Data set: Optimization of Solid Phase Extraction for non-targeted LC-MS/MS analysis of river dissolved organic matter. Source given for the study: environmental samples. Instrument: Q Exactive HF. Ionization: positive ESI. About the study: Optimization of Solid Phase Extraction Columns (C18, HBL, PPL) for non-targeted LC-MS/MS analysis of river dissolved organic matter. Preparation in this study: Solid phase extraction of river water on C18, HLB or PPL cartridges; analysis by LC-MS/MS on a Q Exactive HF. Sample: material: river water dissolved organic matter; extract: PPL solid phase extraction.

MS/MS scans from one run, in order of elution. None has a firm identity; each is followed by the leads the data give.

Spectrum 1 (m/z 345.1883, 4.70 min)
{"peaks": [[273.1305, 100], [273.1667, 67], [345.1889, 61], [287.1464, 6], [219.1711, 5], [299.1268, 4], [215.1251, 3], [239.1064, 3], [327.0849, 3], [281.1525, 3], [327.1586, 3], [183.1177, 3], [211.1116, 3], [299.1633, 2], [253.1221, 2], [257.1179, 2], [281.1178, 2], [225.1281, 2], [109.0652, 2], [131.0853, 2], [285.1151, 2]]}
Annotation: C15H30NaO7+; most likely C15H30O7 as [M+Na]+. No structure assigned. (p = 0.73).
Ranked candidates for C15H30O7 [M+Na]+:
- CC(O)COC(C)COC(C)COC(C)COC(C)C(=O)O (in silico), p=16%
- CC(O)COC(C)COC(C)COC(C)COCCC(=O)O, p=5%
- something else, p=79%
Assigned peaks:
- 345.1889 = C15H30NaO7+ (precursor)
- 287.1464 = C12H24NaO6+ (loss of C3H6O)
- 273.1667 = C12H26NaO5+ (loss of C3H4O2)
- 273.1305 = C11H22NaO6+ (loss of C4H8O)

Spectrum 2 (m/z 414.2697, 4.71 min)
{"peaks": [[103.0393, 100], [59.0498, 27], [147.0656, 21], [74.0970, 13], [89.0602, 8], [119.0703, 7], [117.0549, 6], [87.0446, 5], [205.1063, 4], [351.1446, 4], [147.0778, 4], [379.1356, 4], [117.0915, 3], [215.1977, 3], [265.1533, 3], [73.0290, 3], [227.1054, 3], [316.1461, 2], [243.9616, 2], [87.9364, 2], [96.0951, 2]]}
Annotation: Tentatively CC(C)(C)OC(=O)COCCOCCOCCOCCOCCOCCO (C18H36O9, [M+NH4]+). (p = 0.51).
Ranked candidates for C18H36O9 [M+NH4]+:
- CC(C)(C)OC(=O)COCCOCCOCCOCCOCCOCCO, p=51%
- CCCCOC(=O)COCCOCCOCCOCCOCCOCCO, p=6%
- something else, p=43%
Assigned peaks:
- 147.0656 = C6H11O4+
- 119.0703 = C5H11O3+
- 117.0549 = C5H9O3+
- 103.0393 = C4H7O3+
- 89.0602 = C4H9O2+
- 87.0446 = C4H7O2+
- 59.0498 = C3H7O+

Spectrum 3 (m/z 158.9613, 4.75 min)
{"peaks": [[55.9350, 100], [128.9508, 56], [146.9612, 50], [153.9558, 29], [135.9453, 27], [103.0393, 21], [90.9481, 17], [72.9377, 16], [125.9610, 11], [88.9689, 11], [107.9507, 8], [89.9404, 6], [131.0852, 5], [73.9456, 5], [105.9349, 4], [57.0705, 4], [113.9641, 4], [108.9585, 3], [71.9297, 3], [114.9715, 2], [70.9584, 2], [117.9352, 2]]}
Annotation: Likely inorganic or metal-containing ion. (p = 0.80)

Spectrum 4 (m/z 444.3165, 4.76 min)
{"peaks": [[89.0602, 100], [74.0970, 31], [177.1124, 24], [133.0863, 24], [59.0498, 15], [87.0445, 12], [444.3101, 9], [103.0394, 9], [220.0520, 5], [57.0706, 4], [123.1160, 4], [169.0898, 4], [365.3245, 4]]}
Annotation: Ion formula probably C20H46NO9+. Likely class: Organooxygen compounds. (p = 0.75).
Assigned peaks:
- 177.1124 = C8H17O4+
- 133.0863 = C6H13O3+
- 103.0394 = C4H7O3+
- 89.0602 = C4H9O2+
- 87.0445 = C4H7O2+
- 59.0498 = C3H7O+
- 57.0706 = C4H9+

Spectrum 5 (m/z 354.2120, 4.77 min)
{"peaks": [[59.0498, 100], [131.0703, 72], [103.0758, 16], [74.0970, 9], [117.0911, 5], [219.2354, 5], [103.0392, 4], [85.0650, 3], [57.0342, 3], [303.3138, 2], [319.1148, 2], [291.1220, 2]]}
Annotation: Ion formula probably C15H32NO8+. (p = 0.70).
Assigned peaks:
- 131.0703 = C6H11O3+
- 117.0911 = C6H13O2+
- 103.0758 = C5H11O2+
- 59.0498 = C3H7O+

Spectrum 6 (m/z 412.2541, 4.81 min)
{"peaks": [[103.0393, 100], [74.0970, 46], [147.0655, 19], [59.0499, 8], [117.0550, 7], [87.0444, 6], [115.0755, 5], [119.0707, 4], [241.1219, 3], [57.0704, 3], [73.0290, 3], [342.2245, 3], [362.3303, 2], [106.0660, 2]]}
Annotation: Ion formula probably C18H38NO9+. Likely class: Carboxylic acids and derivatives. (p = 0.83).
Assigned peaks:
- 147.0655 = C6H11O4+
- 119.0707 = C5H11O3+
- 117.0550 = C5H9O3+
- 115.0755 = C6H11O2+
- 103.0393 = C4H7O3+
- 87.0444 = C4H7O2+
- 59.0499 = C3H7O+

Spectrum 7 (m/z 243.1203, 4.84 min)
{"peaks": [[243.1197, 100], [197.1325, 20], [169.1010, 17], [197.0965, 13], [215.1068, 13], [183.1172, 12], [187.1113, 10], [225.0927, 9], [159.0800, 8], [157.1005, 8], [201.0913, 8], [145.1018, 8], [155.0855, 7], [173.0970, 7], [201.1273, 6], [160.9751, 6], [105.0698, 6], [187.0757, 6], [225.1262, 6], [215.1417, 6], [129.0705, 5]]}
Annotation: Ion formula probably C10H20NaO5+. This ion alone may not settle the call.

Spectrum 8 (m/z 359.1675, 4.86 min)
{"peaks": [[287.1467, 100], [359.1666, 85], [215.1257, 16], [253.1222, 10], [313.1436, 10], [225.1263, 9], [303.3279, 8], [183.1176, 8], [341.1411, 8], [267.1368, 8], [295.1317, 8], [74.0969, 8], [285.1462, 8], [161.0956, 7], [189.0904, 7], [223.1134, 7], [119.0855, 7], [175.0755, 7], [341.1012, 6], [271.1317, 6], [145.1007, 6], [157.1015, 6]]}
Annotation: C15H28NaO8+; most likely C15H28O8 as [M+Na]+. No structure assigned. Likely class: Carboxylic acids and derivatives. A better scan would help confirm this. (p = 0.91).
Ranked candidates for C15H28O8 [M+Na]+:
- C=COCCOCCOCCOCCOCCOCCC(=O)O, p=11%
- something else, p=89%
Assigned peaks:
- 359.1666 = C15H28NaO8+ (precursor)
- 287.1467 = C12H24NaO6+ (loss of C3H4O2)
- 215.1257 = C9H20NaO4+ (loss of C6H8O4)
- 189.0904 = C12H13O2+ (loss of C3H15NaO6)
- 183.1176 = C14H15+ (loss of CH13NaO8)
- 175.0755 = C11H11O2+ (loss of C4H17NaO6)
- 161.0956 = C11H13O+ (loss of C4H15NaO7)
- 157.1015 = C12H13+
- 145.1007 = C11H13+
- 119.0855 = C9H11+

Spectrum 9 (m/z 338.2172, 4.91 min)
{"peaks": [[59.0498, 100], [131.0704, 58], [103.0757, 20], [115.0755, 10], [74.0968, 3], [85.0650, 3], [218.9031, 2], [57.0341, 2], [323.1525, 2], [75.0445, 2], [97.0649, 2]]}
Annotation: Ion formula probably C15H32NO7+. (p = 0.75).
Assigned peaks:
- 131.0704 = C6H11O3+
- 115.0755 = C6H11O2+
- 103.0757 = C5H11O2+
- 59.0498 = C3H7O+

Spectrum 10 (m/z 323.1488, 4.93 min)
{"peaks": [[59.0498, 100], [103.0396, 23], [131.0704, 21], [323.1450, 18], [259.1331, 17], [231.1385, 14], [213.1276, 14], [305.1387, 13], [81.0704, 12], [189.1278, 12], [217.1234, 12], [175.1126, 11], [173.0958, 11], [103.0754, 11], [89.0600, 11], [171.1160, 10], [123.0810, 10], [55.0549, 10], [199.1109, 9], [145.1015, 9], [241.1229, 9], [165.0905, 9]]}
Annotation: C17H23O6+; most likely C17H22O6 as [M+H]+. No structure assigned. (p = 0.84).
Assigned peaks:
- 305.1387 = C17H21O5+ (loss of H2O)
- 259.1331 = C16H19O3+ (loss of CH2O2 + H2O)
- 241.1229 = C16H17O2+ (loss of CH6O4)
- 231.1385 = C15H19O2+ (loss of C2H4O4)
- 217.1234 = C14H17O2+ (loss of C3H6O4)
- 213.1276 = C15H17O+ (loss of C2H6O5)
- 189.1278 = C13H17O+ (loss of C4H6O5)
- 175.1126 = C12H15O+ (loss of C5H8O5)
- 173.0958 = C12H13O+ (loss of C5H10O5)
- 165.0905 = C10H13O2+ (loss of C7H10O4)
- 145.1015 = C11H13+ (loss of C6H10O6)
- 131.0704 = C6H11O3+ (loss of C11H12O3)
- 123.0810 = C8H11O+
- 103.0754 = C5H11O2+
- 103.0396 = C4H7O3+
- 89.0600 = C4H9O2+
- 81.0704 = C6H9+
- 59.0498 = C3H7O+
- 55.0549 = C4H7+

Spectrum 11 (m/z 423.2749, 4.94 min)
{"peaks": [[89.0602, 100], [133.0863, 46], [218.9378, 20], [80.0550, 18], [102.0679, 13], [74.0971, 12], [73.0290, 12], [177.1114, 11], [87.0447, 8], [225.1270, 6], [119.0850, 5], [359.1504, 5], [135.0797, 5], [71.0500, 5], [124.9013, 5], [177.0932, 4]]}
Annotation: Small ions: 133.0863 C6H13O3+, 89.0602 C4H9O2+, 73.0290 C3H5O2+.

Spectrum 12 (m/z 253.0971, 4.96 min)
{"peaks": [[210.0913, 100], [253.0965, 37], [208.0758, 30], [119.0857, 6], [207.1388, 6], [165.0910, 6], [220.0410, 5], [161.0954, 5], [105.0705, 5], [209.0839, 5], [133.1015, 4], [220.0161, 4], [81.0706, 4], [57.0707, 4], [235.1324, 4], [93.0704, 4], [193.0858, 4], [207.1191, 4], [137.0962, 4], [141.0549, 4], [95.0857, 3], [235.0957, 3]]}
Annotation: [M+H]+ of C15H12N2O2; a weak lead is 3-Hydroxycarbamazepine, NC(=O)N1c2ccccc2C=Cc2ccc(O)cc21 or something close to it. Likely class: Benzazepines. (p = 0.68).
Ranked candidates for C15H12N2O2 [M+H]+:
- Oxcarbazepine, NC(=O)N1c2ccccc2CC(=O)c2ccccc21, p=30%
- NC(=O)N1C2=CC3OC3C=C2C=Cc2ccccc21, p=16%
- 3-Hydroxycarbamazepine, NC(=O)N1c2ccccc2C=Cc2ccc(O)cc21, p=8%
- Carbamazepine-10,11-epoxide, NC(=O)N1c2ccccc2C2OC2c2ccccc21, p=8%
- 10-hydroxybenzo[d][1]benzazepine-5-carboxamide, NC(=O)N1C=Cc2ccc(O)cc2-c2ccccc21, p=7%
- something else, p=31%
Assigned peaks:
- 253.0965 = C15H13N2O2+ (precursor)
- 210.0913 = C14H12NO+ (loss of HNCO)
- 208.0758 = C14H10NO+ (loss of CH3NO)
- 105.0705 = C8H9+ (loss of C7H4N2O2)

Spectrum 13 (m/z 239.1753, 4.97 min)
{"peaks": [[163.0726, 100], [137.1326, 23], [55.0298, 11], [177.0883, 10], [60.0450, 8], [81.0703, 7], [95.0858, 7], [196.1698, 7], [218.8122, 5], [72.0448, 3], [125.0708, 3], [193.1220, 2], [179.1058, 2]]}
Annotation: Ion formula probably C13H23N2O2+. This ion alone may not settle the call. Some main peaks are unassigned, so the spectrum may be mixed.

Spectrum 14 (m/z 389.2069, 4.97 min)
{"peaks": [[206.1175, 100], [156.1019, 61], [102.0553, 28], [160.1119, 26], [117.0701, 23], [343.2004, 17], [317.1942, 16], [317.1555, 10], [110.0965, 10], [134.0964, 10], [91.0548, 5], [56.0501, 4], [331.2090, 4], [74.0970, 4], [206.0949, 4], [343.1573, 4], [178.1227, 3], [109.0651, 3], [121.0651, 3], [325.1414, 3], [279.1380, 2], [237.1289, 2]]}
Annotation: [M+H]+ of C21H28N2O5; probably CC(NC(CCc1ccccc1)C(=O)O)C(=O)N1C(C(=O)O)CC2CCCC21 or a near isomer. Likely class: Carboxylic acids and derivatives. (p = 0.70).
Ranked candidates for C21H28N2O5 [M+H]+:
- CC(NC(CCc1ccccc1)C(=O)O)C(=O)N1C(C(=O)O)CC2CCCC21, p=70%
- zabiciprilat, CC(NC(CCc1ccccc1)C(=O)O)C(=O)N1C2CCC(CC2)C1C(=O)O, p=10%
- something else, p=20%
Assigned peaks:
- 206.1175 = C12H16NO2+ (loss of C9H13NO3)
- 160.1119 = C11H14N+
- 156.1019 = C8H14NO2+
- 134.0964 = C9H12N+
- 117.0701 = C9H9+
- 110.0965 = C7H12N+
- 102.0553 = C4H8NO2+
- 91.0548 = C7H7+
- 74.0970 = C4H12N+
- 56.0501 = C3H6N+

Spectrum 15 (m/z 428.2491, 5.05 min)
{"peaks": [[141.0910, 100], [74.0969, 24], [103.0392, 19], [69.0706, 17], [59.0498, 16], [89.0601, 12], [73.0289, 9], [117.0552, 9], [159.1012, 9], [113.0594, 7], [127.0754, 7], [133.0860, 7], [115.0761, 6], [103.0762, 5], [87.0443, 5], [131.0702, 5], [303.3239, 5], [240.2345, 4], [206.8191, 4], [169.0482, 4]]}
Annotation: Ion formula probably C18H38NO10+. (p = 0.70).
Assigned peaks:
- 159.1012 = C8H15O3+
- 141.0910 = C8H13O2+
- 133.0860 = C6H13O3+
- 131.0702 = C6H11O3+
- 127.0754 = C7H11O2+
- 117.0552 = C5H9O3+
- 115.0761 = C6H11O2+
- 113.0594 = C6H9O2+
- 103.0762 = C5H11O2+
- 103.0392 = C4H7O3+
- 89.0601 = C4H9O2+
- 87.0443 = C4H7O2+
- 73.0289 = C3H5O2+
- 69.0706 = C5H9+
- 59.0498 = C3H7O+

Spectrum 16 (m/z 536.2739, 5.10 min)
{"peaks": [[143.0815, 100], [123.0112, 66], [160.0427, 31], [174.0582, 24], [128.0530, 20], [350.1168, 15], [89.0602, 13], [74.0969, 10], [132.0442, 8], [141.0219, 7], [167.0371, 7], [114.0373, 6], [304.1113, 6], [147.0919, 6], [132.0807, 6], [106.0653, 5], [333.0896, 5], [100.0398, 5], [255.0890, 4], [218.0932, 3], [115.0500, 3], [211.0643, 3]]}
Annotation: Small ions: 147.0919 C9H11N2+, 143.0815 C6H11N2O2+, 132.0807 C9H10N+, 132.0442 C8H6NO+, 106.0653 C7H8N+, 89.0602 C4H9O2+, 74.0969 C4H12N+.

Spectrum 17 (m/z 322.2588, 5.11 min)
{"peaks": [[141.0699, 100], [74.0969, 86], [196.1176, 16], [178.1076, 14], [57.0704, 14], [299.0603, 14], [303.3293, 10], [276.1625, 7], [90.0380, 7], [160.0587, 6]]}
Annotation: Ion formula probably C16H36NO5+. (p = 0.78).
Ranked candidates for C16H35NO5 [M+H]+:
- CCCCCCCC(C)N(C)CC(O)C(O)C(O)C(O)CO (in silico), p=11%
- something else, p=89%
Assigned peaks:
- 196.1176 = C7H18NO5+ (loss of C9H18)
- 178.1076 = C7H16NO4+ (loss of C9H20O)
- 74.0969 = C4H12N+
- 57.0704 = C4H9+

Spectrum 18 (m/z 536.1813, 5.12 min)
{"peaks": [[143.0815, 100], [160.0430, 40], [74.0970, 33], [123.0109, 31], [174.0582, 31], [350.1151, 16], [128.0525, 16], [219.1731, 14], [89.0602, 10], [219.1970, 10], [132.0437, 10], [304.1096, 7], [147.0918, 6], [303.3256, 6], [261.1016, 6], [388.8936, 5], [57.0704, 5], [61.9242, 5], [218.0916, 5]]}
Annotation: [M+H]+ of C23H29N5O8S; a weak lead is CCN1CCN(C(=O)NC(C(=O)NC(C(=O)O)C2NC(C(=O)O)C(C)(C)S2)c2ccccc2)C(=O)C1=O or something close to it. Likely class: Carboxylic acids and derivatives. (p = 0.66).
Ranked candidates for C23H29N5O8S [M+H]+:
- CCN1CCN(C(=O)NC(C(=O)NC(C(=O)O)C2NC(C(=O)O)C(C)(C)S2)c2ccccc2)C(=O)C1=O, p=66%
- something else, p=34%
Assigned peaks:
- 261.1016 = C9H17N4O3S+
- 219.1731 = C13H21N3+•
- 174.0582 = C7H12NO2S+
- 160.0430 = C6H10NO2S+
- 147.0918 = C9H11N2+
- 143.0815 = C6H11N2O2+
- 132.0437 = C8H6NO+
- 128.0525 = C6H10NS+
- 123.0109 = C3H7O3S+
- 89.0602 = C4H9O2+
- 74.0970 = C4H12N+
- 57.0704 = C4H9+

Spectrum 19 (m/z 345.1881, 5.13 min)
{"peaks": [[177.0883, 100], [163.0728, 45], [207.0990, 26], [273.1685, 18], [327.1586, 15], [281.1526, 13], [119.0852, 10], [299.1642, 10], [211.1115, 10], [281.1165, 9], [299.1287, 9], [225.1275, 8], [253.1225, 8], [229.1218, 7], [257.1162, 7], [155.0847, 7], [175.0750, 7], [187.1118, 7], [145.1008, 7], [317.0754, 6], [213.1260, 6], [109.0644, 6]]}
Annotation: C15H30NaO7+; most likely C15H30O7 as [M+Na]+. No structure assigned. This ion alone may not settle the call. (p = 0.73).
Assigned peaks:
- 273.1685 = C12H26NaO5+ (loss of C3H4O2)
- 187.1118 = C13H15O+ (loss of C2H15NaO6)
- 175.0750 = C11H11O2+ (loss of C4H19NaO5)
- 155.0847 = C12H11+ (loss of C3H19NaO7)
- 145.1008 = C11H13+
- 119.0852 = C9H11+
- 109.0644 = C7H9O+

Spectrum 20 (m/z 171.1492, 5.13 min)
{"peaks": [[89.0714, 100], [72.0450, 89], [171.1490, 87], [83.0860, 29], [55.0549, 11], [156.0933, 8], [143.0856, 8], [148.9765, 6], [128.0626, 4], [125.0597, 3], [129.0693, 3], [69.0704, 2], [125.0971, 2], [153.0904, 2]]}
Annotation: C9H19N2O+; most likely C9H18N2O as [M+H]+. No structure assigned. (p = 0.89).
Ranked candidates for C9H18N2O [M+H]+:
- 3-Cyclohexyl-1,1-dimethylurea, CN(C)C(=O)NC1CCCCC1, p=23%
- something else, p=77%
Assigned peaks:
- 171.1490 = C9H19N2O+ (precursor)
- 89.0714 = C3H9N2O+ (loss of C6H10)
- 83.0860 = C6H11+ (loss of C3H8N2O)
- 72.0450 = C3H6NO+ (loss of C6H13N)
- 55.0549 = C4H7+ (loss of C5H12N2O)

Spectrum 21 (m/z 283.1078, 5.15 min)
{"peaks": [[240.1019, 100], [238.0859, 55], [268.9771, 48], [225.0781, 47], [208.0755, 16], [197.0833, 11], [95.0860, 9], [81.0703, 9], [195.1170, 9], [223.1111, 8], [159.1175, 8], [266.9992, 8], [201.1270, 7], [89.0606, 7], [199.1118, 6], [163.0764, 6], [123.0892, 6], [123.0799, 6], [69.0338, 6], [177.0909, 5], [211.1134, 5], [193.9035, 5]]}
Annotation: C16H15N2O3+; most likely C16H14N2O3 as [M+H]+. No structure assigned. Likely class: Benzazepines. (p = 0.87).
Ranked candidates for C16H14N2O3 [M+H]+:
- 3-hydroxy-2-methoxybenzo[b][1]benzazepine-11-carboxamide, COc1cc2c(cc1O)C=Cc1ccccc1N2C(N)=O, p=27%
- 3-hydroxy-4-methoxybenzo[b][1]benzazepine-11-carboxamide, COc1c(O)ccc2c1C=Cc1ccccc1N2C(N)=O, p=3%
- something else, p=70%
Assigned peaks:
- 240.1019 = C15H14NO2+ (loss of HNCO)
- 238.0859 = C15H12NO2+ (loss of CH3NO)
- 225.0781 = C14H11NO2+•
- 208.0755 = C14H10NO+ (loss of C2H5NO2)
- 199.1118 = C14H15O+ (loss of C2N2O2)
- 197.0833 = C13H11NO+•
- 195.1170 = C15H15+ (loss of CN2O3)
- 163.0764 = C10H11O2+ (loss of C6H4N2O)
- 123.0799 = C8H11O+ (loss of C8H4N2O2)
- 81.0703 = C6H9+
- 69.0338 = C4H5O+

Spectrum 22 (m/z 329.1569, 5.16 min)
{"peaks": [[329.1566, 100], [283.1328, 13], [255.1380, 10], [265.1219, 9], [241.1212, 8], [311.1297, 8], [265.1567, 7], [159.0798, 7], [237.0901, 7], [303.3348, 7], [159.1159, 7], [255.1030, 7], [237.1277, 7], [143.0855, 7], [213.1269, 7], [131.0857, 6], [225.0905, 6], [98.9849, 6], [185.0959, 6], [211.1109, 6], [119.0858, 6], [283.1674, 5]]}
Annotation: Ion formula probably C14H26NaO7+. This spectrum alone may not be enough to confirm it.
